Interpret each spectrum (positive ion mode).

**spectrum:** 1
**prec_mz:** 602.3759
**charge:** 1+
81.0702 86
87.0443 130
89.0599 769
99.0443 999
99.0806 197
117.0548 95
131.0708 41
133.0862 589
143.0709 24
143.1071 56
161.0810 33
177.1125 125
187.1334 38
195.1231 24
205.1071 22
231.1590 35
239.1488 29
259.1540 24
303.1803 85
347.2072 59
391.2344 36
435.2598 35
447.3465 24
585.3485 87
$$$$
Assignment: Small ions: 143.1071 C8H15O2+, 133.0862 C6H13O3+, 117.0548 C5H9O3+, 99.0806 C6H11O+, 99.0443 C5H7O2+, 89.0599 C4H9O2+, 87.0443 C4H7O2+, 81.0702 C6H9+. No confident formula. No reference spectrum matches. Elutes at 400 s.

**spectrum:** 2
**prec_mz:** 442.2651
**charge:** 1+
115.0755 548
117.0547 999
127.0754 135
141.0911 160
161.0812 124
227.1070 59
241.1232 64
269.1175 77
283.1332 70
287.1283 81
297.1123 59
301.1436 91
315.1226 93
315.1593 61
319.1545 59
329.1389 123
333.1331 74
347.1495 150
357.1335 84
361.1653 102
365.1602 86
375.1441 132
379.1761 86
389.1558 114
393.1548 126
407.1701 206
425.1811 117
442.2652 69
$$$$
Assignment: Small ions: 161.0812 C7H13O4+, 141.0911 C8H13O2+, 127.0754 C7H11O2+, 117.0547 C5H9O3+, 115.0755 C6H11O2+. No confident formula. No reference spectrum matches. Elutes at 393 s.

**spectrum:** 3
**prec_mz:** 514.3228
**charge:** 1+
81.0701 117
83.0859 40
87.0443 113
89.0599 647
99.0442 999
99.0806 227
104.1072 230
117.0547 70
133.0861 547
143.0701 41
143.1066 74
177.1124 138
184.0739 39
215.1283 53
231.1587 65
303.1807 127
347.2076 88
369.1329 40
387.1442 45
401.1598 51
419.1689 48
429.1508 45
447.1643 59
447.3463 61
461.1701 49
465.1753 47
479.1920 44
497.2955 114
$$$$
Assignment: Small ions: 143.1066 C8H15O2+, 133.0861 C6H13O3+, 117.0547 C5H9O3+, 104.1072 C5H14NO+, 99.0806 C6H11O+, 99.0442 C5H7O2+, 89.0599 C4H9O2+, 87.0443 C4H7O2+, 81.0701 C6H9+. No confident formula. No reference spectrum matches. Elutes at 388 s.

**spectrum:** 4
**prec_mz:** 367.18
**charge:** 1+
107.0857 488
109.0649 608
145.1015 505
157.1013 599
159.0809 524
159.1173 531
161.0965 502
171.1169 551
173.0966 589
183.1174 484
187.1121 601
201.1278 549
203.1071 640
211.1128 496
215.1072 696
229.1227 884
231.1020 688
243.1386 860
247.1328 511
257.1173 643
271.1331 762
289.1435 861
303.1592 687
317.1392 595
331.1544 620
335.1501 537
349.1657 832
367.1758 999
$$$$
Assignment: Reads as calcium adduct ion (CaC18H31O5+). (p = 0.50). Elutes at 395 s.

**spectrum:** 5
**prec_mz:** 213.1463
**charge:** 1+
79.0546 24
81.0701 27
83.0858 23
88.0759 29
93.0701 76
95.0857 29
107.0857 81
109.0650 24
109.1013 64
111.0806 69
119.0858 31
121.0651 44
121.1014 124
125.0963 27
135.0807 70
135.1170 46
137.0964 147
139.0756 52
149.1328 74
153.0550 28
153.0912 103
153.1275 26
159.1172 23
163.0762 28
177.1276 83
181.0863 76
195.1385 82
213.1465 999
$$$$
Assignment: Small ions: 153.0912 C9H13O2+, 139.0756 C8H11O2+, 137.0964 C9H13O+. No confident formula. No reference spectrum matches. Elutes at 404 s.

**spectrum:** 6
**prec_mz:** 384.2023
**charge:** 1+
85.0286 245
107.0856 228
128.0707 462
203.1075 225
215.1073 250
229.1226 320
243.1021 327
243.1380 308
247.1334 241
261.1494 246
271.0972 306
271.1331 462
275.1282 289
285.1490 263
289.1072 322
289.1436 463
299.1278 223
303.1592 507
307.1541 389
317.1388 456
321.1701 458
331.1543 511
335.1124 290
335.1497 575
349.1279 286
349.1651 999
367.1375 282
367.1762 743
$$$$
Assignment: Small ions: 128.0707 C6H10NO2+, 107.0856 C8H11+, 85.0286 C4H5O2+. No confident formula. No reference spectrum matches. Elutes at 400 s.

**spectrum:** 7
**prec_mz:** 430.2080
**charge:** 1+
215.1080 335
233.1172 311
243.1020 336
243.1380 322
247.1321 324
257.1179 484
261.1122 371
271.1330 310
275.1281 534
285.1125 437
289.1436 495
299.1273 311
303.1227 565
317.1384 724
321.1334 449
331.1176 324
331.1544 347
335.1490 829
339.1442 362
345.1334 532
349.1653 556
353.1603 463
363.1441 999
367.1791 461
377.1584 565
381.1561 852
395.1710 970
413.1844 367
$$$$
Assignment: No confident formula. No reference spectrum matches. Elutes at 397 s.

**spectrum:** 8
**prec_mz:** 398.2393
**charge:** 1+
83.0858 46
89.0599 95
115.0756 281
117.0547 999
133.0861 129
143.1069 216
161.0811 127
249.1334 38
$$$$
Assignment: Small ions: 161.0811 C7H13O4+, 143.1069 C8H15O2+, 133.0861 C6H13O3+, 117.0547 C5H9O3+, 115.0756 C6H11O2+, 89.0599 C4H9O2+. No confident formula. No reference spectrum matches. Elutes at 403 s.

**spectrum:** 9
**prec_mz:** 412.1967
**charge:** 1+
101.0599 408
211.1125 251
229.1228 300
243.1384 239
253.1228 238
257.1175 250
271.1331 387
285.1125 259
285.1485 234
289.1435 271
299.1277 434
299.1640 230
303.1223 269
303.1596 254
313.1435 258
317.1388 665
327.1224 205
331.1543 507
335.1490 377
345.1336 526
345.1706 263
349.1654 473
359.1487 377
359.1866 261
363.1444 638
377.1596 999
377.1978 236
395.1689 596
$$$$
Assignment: Small ions: 101.0599 C5H9O2+. No confident formula. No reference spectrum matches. Elutes at 403 s.

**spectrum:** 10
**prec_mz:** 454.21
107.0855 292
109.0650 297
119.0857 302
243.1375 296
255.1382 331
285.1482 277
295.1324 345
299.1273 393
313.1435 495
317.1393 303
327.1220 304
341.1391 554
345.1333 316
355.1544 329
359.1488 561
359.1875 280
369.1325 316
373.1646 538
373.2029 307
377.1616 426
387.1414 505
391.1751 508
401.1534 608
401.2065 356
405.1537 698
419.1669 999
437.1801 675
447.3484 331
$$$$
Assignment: Small ions: 119.0857 C9H11+, 109.0650 C7H9O+, 107.0855 C8H11+. No confident formula. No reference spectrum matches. Elutes at 392 s.

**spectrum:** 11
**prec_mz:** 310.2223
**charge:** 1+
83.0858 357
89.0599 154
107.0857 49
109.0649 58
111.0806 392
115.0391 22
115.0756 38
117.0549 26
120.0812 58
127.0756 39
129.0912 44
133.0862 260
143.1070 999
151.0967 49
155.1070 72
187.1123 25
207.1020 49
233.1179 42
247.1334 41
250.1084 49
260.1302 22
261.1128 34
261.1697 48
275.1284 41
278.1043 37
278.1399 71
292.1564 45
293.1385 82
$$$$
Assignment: Small ions: 133.0862 C6H13O3+, 120.0812 C8H10N+, 109.0649 C7H9O+, 89.0599 C4H9O2+, 83.0858 C6H11+. No confident formula. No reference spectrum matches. Elutes at 394 s.

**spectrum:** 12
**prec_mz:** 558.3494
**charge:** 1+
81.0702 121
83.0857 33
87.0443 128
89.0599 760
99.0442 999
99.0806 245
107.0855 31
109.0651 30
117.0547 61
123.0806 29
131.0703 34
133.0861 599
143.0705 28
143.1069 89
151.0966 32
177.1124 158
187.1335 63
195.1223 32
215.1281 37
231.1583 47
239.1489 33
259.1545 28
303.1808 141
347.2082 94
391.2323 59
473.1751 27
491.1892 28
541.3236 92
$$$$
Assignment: Small ions: 143.1069 C8H15O2+, 133.0861 C6H13O3+, 117.0547 C5H9O3+, 99.0806 C6H11O+, 99.0442 C5H7O2+, 89.0599 C4H9O2+, 87.0443 C4H7O2+, 81.0702 C6H9+. No confident formula. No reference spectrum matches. Elutes at 395 s.

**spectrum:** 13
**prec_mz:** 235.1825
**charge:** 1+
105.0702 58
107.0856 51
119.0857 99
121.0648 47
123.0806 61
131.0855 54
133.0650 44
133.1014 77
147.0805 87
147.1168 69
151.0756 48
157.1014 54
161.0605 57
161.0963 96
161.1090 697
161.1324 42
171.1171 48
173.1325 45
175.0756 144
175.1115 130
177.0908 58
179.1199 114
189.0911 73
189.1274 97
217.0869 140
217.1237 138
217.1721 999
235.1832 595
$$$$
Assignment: Small ions: 147.1168 C11H15+, 133.1014 C10H13+, 131.0855 C10H11+, 123.0806 C8H11O+, 119.0857 C9H11+, 107.0856 C8H11+, 105.0702 C8H9+. No confident formula. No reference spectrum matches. Elutes at 393 s.

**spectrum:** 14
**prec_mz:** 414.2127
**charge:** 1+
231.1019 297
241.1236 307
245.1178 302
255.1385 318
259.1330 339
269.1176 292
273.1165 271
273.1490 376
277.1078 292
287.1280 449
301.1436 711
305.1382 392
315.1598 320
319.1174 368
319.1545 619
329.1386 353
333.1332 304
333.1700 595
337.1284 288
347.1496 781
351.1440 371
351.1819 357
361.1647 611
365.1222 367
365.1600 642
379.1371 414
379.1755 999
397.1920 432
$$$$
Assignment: No confident formula. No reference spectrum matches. Elutes at 395 s.

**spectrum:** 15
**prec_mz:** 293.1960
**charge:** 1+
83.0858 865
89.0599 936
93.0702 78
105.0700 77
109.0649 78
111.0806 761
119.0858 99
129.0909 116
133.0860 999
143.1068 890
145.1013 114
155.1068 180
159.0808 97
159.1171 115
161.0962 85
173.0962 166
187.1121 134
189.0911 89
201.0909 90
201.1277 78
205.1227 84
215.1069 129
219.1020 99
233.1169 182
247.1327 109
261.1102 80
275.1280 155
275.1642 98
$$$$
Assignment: Small ions: 143.1068 C8H15O2+, 133.0860 C6H13O3+, 129.0909 C7H13O2+, 93.0702 C7H9+, 89.0599 C4H9O2+, 83.0858 C6H11+. No confident formula. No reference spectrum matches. Elutes at 392 s.

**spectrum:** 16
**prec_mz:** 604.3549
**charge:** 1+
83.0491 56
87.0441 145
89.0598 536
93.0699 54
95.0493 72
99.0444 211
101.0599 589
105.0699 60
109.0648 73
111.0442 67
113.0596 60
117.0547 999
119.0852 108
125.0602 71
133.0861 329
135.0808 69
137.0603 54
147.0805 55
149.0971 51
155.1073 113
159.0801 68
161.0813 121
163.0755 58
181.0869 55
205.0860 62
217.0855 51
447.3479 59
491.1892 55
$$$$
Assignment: Small ions: 161.0813 C7H13O4+, 155.1073 C9H15O2+, 137.0603 C8H9O2+, 135.0808 C9H11O+, 133.0861 C6H13O3+, 125.0602 C7H9O2+, 117.0547 C5H9O3+, 113.0596 C6H9O2+, 111.0442 C6H7O2+, 109.0648 C7H9O+, 105.0699 C8H9+, 101.0599 C5H9O2+, 99.0444 C5H7O2+, 95.0493 C6H7O+, 93.0699 C7H9+, 89.0598 C4H9O2+, 87.0441 C4H7O2+, 83.0491 C5H7O+. No confident formula. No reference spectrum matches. Elutes at 390 s.

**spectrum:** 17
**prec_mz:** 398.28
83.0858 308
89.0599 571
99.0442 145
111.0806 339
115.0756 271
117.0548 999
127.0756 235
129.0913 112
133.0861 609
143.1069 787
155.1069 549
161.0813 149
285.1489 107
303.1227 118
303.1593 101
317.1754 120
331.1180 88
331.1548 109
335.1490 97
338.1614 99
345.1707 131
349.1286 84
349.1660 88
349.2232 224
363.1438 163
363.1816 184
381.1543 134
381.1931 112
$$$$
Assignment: Small ions: 161.0813 C7H13O4+, 155.1069 C9H15O2+, 143.1069 C8H15O2+, 133.0861 C6H13O3+, 129.0913 C7H13O2+, 127.0756 C7H11O2+, 117.0548 C5H9O3+, 115.0756 C6H11O2+, 111.0806 C7H11O+, 99.0442 C5H7O2+, 89.0599 C4H9O2+, 83.0858 C6H11+. No confident formula. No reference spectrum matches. Elutes at 404 s.

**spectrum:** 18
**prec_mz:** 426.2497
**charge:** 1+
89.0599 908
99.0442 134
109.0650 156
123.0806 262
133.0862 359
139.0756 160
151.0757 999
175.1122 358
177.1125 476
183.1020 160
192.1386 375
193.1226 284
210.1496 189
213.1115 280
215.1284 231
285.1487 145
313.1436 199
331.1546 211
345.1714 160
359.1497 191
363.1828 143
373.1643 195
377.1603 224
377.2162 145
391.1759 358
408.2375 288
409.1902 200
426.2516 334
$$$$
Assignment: Small ions: 151.0757 C9H11O2+, 139.0756 C8H11O2+, 133.0862 C6H13O3+, 123.0806 C8H11O+, 109.0650 C7H9O+, 99.0442 C5H7O2+, 89.0599 C4H9O2+. No confident formula. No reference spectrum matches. Elutes at 401 s.

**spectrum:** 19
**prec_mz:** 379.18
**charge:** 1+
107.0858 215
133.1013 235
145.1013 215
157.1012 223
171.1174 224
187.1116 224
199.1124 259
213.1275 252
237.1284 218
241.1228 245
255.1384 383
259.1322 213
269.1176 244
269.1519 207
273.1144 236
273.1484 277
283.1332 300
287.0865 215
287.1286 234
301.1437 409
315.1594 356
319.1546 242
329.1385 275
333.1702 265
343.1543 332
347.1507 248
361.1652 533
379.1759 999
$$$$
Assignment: Reads as calcium adduct ion (CaC16H34NO4Cl+). (p = 0.55). Elutes at 399 s.

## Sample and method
Source given for the study: environmental samples
Instrument: Q Exactive
Material: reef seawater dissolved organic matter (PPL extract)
Setting: coral reef, Moorea
Extract: solid-phase extraction (PPL)
Project: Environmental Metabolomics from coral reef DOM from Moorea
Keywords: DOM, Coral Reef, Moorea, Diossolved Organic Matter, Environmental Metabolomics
